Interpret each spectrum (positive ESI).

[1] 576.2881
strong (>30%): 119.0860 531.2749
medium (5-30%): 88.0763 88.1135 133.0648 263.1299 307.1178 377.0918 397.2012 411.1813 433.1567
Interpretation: Low-mass fragments fit 119.0860 C9H11+, 88.0763 C4H10NO+. tR 2.1 min.

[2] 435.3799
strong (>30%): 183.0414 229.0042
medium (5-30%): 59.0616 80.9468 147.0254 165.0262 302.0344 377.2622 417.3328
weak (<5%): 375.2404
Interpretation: Ion formula C23H51N2O5+; adduct and structure open. Another ion of the same compound would help confirm this. tR 2.2 min.

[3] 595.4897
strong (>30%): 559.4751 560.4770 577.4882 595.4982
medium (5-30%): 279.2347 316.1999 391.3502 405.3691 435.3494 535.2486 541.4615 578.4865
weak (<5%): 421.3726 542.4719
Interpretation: Best ion formula, uncertain: C36H67O6+. This scan alone may not settle the call. tR 2.5 min.

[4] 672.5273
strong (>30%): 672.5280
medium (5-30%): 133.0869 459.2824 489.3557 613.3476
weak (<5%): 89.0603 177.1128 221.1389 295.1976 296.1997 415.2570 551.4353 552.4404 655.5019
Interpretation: Likely formula C34H70O11 ([M+NH4]+, ion C34H74NO11+). Estimated probability 0.86. tR 2.2 min.
Assigned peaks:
  m/z 89.0603 C4H9O2+
  m/z 133.0869 C6H13O3+
  m/z 177.1128 C8H17O4+
  m/z 221.1389 C10H21O5+
  m/z 415.2570 C18H39O10+
  m/z 459.2824 C20H43O11+
  m/z 552.4404 C33H60O6+•
  m/z 655.5019 C34H71O11+ (NH3 lost)
  m/z 672.5280 C34H74NO11+ precursor
Possible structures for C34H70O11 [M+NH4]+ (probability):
  CCCCCCCCCCCCCCOCCOCCOCCOCCOCCOCCOCCOCCOCCOCCO (0.35)
  CCCCCCCCCCCCC(C)OCCOCCOCCOCCOCCOCCOCCOCCOCCOCCO (in silico) (0.05)
  not listed (0.60)

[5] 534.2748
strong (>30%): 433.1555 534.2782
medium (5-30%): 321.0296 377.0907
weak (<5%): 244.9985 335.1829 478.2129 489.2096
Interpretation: Candidate ion formulas, none certain: C29H41KN3O4+ 0.46. tR 2.1 min.

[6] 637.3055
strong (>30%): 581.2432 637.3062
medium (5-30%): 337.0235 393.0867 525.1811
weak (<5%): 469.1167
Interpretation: Best ion formula, uncertain: C33H51O8P2+. Another ion of the same compound would help confirm this. Estimated probability 0.75. tR 2.5 min.
Assigned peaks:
  m/z 337.0235 C11H15O8P2+
  m/z 393.0867 C15H23O8P2+
  m/z 469.1167 C21H27O8P2+
  m/z 525.1811 C25H35O8P2+
  m/z 581.2432 C29H43O8P2+ (C4H8 lost)
  m/z 637.3062 C33H51O8P2+ precursor

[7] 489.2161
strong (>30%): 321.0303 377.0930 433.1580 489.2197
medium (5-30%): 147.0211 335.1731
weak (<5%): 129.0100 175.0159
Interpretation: Best ion formula, uncertain: C23H39O7P2+. Another ion of the same compound would help confirm this. Estimated probability 0.79. tR 2.1 min.
Assigned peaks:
  m/z 147.0211 C5H8O3P+
  m/z 321.0303 C11H15O7P2+
  m/z 377.0930 C15H23O7P2+
  m/z 433.1580 C19H31O7P2+ (C4H8 lost)
  m/z 489.2197 C23H39O7P2+ precursor

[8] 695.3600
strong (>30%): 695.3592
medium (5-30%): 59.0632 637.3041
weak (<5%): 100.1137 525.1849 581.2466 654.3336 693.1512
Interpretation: Best ion formula, uncertain: C35H57N2O8P2+. Another ion of the same compound would help confirm this. Estimated probability 0.74. tR 2.5 min.
Assigned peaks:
  m/z 525.1849 C25H35O8P2+
  m/z 581.2466 C29H43O8P2+
  m/z 637.3041 C33H51O8P2+ (C2H6N2 lost)
  m/z 654.3336 C33H54NO8P2+ (C2H3N lost)
  m/z 695.3592 C35H57N2O8P2+ precursor

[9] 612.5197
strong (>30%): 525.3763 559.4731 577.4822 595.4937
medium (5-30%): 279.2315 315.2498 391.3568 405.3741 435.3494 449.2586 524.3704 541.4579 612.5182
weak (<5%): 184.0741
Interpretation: Likely formula C36H66O6 ([M+NH4]+, ion C36H70NO6+). Estimated probability 0.84. tR 2.3 min.
Assigned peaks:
  m/z 279.2315 C18H31O2+
  m/z 391.3568 C26H47O2+
  m/z 405.3741 C27H49O2+
  m/z 559.4731 C36H63O4+ (2 H2O + NH3 lost)
  m/z 577.4822 C36H65O5+ (H2O + NH3 lost)
  m/z 595.4937 C36H67O6+ (NH3 lost)
  m/z 612.5182 C36H70NO6+ precursor

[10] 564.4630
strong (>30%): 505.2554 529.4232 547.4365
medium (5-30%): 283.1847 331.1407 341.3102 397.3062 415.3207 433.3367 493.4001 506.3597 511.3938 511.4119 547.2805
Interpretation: Best ion formula, uncertain: C34H62NO5+. This scan alone may not settle the call. tR 2.2 min.

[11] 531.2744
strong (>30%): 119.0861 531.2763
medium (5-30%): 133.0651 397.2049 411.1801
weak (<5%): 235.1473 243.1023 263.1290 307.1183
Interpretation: Best ion formula, uncertain: C33H39O6+. Another ion of the same compound would help confirm this. Estimated probability 0.86. tR 2.1 min.
Assigned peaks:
  m/z 119.0861 C9H11+
  m/z 133.0651 C9H9O+
  m/z 235.1473 C18H19+
  m/z 263.1290 C15H19O4+
  m/z 307.1183 C16H19O6+
  m/z 411.1801 C24H27O6+
  m/z 531.2763 C33H39O6+ precursor

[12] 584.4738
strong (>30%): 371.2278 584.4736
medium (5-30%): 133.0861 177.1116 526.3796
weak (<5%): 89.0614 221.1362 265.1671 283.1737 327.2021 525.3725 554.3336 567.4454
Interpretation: [M+NH4]+ of C30H62O9; a weak lead is CCCCCCCCCCCCCCOCCOCCOCCOCCOCCOCCOCCOCCO or something close to it. Estimated probability 0.51. tR 2.3 min.
Assigned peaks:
  m/z 133.0861 C6H13O3+
  m/z 177.1116 C8H17O4+
  m/z 327.2021 C14H31O8+
  m/z 371.2278 C16H35O9+
  m/z 567.4454 C30H63O9+ (NH3 lost)
  m/z 584.4736 C30H66NO9+ precursor
Possible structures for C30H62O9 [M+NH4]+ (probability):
  CCCCCCCCCCCCCCOCCOCCOCCOCCOCCOCCOCCOCCO (0.39)
  CCCCCCCCCCCCC(C)OCCOCCOCCOCCOCCOCCOCCOCCO (in silico) (0.05)
  not listed (0.56)

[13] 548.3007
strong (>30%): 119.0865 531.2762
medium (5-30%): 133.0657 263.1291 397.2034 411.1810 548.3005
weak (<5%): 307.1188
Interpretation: Likely formula C33H38O6 ([M+NH4]+, ion C33H42NO6+). Estimated probability 0.90. tR 2.1 min.
Assigned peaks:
  m/z 119.0865 C9H11+
  m/z 133.0657 C9H9O+
  m/z 263.1291 C15H19O4+
  m/z 307.1188 C16H19O6+
  m/z 397.2034 C24H29O5+
  m/z 411.1810 C24H27O6+
  m/z 531.2762 C33H39O6+ (NH3 lost)
  m/z 548.3005 C33H42NO6+ precursor

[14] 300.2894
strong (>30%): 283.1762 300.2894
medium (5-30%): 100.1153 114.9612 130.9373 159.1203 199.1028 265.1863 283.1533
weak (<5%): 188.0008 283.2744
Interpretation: Ion formula C18H38NO2+; adduct and structure open. tR 2.4 min.

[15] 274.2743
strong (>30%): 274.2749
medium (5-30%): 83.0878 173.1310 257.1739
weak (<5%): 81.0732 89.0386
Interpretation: Best ion formula, uncertain: C16H36NO2+. tR 2.2 min.

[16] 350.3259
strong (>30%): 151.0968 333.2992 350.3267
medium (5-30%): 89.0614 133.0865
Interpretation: [M+NH4]+ of C19H40O4; a weak lead is 2-[2-(2-tridecoxyethoxy)ethoxy]ethanol, CCCCCCCCCCCCCOCCOCCOCCO or something close to it. Estimated probability 0.51. tR 2.2 min.
Assigned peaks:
  m/z 151.0968 C6H15O4+
  m/z 333.2992 C19H41O4+ (NH3 lost)
  m/z 350.3267 C19H44NO4+ precursor
Possible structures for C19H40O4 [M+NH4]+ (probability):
  2-[2-(2-tridecoxyethoxy)ethoxy]ethanol, CCCCCCCCCCCCCOCCOCCOCCO (0.51)
  not listed (0.49)

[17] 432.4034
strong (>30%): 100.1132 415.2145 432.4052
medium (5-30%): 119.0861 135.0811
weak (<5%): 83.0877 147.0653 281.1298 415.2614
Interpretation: Best ion formula, uncertain: C25H54NO4+. Estimated probability 0.58. tR 2.2 min.
Assigned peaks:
  m/z 100.1132 C6H14N+
  m/z 119.0861 C9H11+
  m/z 135.0811 C9H11O+
  m/z 432.4052 C25H54NO4+ precursor

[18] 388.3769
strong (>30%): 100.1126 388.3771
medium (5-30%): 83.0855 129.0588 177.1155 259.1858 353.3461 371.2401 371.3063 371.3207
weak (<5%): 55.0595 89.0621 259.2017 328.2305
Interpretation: Low-mass fragments fit 100.1126 C6H14N+, 83.0855 C6H11+. Candidate ion formulas, none certain: C23H50NO3+ 0.09. tR 2.3 min.

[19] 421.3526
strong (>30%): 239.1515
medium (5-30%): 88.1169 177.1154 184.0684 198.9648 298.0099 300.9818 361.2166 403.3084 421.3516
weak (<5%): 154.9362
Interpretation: Best ion formula, uncertain: C23H49O6+. tR 2.1 min.

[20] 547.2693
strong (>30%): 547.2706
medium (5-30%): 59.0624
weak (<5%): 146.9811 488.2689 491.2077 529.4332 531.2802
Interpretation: Best ion formula, uncertain: C25H45N2O7P2+. Another ion of the same compound would help confirm this. tR 2.1 min.

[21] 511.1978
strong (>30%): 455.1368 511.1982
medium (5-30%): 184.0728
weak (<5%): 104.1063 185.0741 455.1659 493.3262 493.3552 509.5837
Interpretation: Likely formula C23H38O7P2 ([M+Na]+, ion C23H38NaO7P2+). Another ion of the same compound would help confirm this. Estimated probability 0.75. tR 2.1 min.
Assigned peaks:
  m/z 455.1368 C19H30NaO7P2+ (C4H8 lost)
  m/z 511.1982 C23H38NaO7P2+ precursor

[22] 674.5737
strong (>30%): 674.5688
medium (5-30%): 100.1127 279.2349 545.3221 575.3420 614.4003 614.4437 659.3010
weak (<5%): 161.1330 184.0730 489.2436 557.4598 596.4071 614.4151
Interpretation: Best ion formula, uncertain: C42H76NO5+. This scan alone may not settle the call. tR 2.5 min.

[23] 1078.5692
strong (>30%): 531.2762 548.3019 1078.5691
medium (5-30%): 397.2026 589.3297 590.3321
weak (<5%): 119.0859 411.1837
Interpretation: Best ion formula, uncertain: C66H80NO12+. Another ion of the same compound would help confirm this. Much of the strong signal is not assigned to this ion. tR 2.1 min.

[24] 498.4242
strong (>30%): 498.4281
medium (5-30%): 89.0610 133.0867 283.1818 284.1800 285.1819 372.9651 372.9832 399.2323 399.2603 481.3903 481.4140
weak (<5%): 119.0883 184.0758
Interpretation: Low-mass fragments fit 133.0867 C6H13O3+, 89.0610 C4H9O2+. tR 2.5 min.

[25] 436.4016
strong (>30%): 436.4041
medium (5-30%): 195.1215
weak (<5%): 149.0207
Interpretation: Best ion formula, uncertain: C24H54NO5+. This scan alone may not settle the call. tR 2.5 min.

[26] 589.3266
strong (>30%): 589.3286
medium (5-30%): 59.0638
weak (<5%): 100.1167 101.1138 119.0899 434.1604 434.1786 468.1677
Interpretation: Best ion formula, uncertain: C35H45N2O6+. Another ion of the same compound would help confirm this. tR 2.3 min.

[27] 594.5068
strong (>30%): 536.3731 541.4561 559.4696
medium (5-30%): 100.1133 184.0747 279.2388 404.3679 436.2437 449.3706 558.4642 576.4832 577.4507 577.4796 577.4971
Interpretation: Losses from the precursor: NH3 to 577.4796, H2O + NH3 to 559.4696. Low-mass fragments fit 100.1133 C6H14N+. tR 2.2 min.

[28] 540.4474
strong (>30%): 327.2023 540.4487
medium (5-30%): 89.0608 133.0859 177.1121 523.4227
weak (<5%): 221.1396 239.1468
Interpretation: Likely formula C28H58O8 ([M+NH4]+, ion C28H62NO8+). Estimated probability 0.87. tR 2.3 min.
Assigned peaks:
  m/z 327.2023 C14H31O8+
  m/z 523.4227 C28H59O8+ (NH3 lost)
  m/z 540.4487 C28H62NO8+ precursor
Possible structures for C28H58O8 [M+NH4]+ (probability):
  CCCCCCCCCCCCCCOCCOCCOCCOCCOCCOCCOCCO (0.26)
  CCCCCCCCCCCCC(C)OCCOCCOCCOCCOCCOCCOCCO (in silico) (0.06)
  not listed (0.68)

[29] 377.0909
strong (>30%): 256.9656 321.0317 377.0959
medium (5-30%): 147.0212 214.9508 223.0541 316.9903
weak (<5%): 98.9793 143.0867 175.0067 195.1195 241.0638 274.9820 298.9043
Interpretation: Likely iron adduct ion: FeC17H23NO5+. Estimated probability 0.82. tR 2.1 min.

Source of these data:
Sample: method: reversed-phase LC-MS, positive mode, QTOF; run type: pooled QC
Project: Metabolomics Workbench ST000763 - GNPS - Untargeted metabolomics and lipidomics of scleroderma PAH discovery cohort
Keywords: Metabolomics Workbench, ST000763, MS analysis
